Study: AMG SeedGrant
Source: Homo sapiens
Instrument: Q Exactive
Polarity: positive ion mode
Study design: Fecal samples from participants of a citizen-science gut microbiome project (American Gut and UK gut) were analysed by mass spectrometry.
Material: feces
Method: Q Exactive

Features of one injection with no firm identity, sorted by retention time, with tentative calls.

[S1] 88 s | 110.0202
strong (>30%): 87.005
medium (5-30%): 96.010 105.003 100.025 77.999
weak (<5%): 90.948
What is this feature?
Likely magnesium adduct ion: MgC2H4N3O+. (p = 0.92)

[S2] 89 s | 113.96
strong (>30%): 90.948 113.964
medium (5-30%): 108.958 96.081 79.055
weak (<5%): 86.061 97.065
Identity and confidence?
No confident match or formula.

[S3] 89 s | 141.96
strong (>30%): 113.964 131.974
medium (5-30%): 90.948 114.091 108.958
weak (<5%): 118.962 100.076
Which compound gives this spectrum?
Likely inorganic or metal-containing ion. (p = 0.80)

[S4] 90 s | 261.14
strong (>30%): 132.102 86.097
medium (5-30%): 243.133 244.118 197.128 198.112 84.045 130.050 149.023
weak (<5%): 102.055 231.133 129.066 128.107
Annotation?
Low-mass fragments fit 86.097 C5H12N+, 84.045 C4H6NO+. Often a marker: 86.097 (leucine or isoleucine immonium); isomers are possible.

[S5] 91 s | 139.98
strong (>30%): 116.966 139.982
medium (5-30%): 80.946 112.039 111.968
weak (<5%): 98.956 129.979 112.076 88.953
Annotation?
Likely inorganic or metal-containing ion. A better scan would help confirm this. (p = 0.69)

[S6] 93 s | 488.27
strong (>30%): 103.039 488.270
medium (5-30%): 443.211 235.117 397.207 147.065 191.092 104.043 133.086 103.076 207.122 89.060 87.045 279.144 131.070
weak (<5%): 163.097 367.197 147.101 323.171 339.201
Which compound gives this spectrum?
Low-mass fragments fit 103.039 C4H7O3+, 89.060 C4H9O2+, 87.045 C4H7O2+.

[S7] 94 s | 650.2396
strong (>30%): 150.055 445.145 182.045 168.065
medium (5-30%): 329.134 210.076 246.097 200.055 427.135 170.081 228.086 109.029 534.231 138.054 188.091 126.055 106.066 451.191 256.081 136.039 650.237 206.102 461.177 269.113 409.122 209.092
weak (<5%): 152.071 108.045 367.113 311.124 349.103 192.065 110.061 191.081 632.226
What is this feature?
Low-mass fragments fit 106.066 C7H8N+.

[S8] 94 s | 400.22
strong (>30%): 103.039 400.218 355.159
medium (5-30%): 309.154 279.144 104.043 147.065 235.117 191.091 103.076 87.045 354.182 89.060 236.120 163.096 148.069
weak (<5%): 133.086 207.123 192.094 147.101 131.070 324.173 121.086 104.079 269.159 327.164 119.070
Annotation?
Low-mass fragments fit 103.039 C4H7O3+, 89.060 C4H9O2+, 87.045 C4H7O2+.

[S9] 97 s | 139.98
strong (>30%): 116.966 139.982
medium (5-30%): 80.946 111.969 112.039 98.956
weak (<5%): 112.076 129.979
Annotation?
Likely inorganic or metal-containing ion. (p = 0.80)

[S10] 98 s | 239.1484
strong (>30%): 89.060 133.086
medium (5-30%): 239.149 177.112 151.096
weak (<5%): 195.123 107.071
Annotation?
Low-mass fragments fit 89.060 C4H9O2+. Often a marker: 89.060 (polyethylene glycol unit); isomers are possible.

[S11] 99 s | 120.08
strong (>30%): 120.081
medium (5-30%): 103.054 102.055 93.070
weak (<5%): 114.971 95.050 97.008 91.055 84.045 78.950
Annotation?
Low-mass fragments fit 103.054 C8H7+, 93.070 C7H9+, 91.055 C7H7+.

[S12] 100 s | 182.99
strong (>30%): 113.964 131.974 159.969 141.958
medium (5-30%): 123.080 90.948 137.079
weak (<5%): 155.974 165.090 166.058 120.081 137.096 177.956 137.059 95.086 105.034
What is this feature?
Likely inorganic or metal-containing ion. (p = 0.80)

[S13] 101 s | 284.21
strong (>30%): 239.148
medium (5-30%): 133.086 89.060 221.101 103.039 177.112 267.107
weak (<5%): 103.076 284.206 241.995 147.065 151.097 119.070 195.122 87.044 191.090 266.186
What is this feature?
Unassigned.

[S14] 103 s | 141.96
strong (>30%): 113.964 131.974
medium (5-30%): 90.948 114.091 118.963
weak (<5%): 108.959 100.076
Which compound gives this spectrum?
Likely inorganic or metal-containing ion. (p = 0.80)

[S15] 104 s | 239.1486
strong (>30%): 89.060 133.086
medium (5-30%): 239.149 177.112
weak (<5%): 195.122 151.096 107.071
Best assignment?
Low-mass fragments fit 89.060 C4H9O2+. Often a marker: 89.060 (polyethylene glycol unit); isomers are possible. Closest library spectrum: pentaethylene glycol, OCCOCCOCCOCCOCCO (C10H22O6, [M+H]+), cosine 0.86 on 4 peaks; too weak to name it.
